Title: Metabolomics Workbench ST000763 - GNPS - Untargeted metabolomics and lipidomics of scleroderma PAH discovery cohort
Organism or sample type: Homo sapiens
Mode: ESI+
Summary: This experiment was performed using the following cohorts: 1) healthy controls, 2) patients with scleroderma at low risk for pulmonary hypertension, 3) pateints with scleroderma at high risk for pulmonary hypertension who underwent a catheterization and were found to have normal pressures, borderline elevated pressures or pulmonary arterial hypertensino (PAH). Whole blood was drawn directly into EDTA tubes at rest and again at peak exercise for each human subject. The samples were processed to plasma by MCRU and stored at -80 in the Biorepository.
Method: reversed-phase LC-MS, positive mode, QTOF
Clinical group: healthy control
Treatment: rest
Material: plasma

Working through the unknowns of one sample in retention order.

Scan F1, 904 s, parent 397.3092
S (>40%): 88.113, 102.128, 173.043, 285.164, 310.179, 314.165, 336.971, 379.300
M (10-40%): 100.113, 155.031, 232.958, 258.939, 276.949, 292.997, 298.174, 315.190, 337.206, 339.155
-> Mass differences fit H2O to 379.300. Low-mass fragments fit 102.128 C6H16N+.

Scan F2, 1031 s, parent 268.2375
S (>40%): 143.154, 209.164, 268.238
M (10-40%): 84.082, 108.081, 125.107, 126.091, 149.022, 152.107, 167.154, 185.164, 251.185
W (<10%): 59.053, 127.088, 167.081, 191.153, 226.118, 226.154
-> Mass differences fit C3H9N to 209.164. Low-mass fragments fit 167.154 C10H19N2+, 143.154 C8H19N2+, 126.091 C7H12NO+.

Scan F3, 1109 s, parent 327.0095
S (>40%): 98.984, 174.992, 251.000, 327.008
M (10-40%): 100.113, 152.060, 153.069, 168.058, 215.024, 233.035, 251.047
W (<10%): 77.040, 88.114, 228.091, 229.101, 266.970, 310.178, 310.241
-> Ion C9H19Cl3O4P+, likely [M+H]+ of C9H18Cl3O4P; structure open.
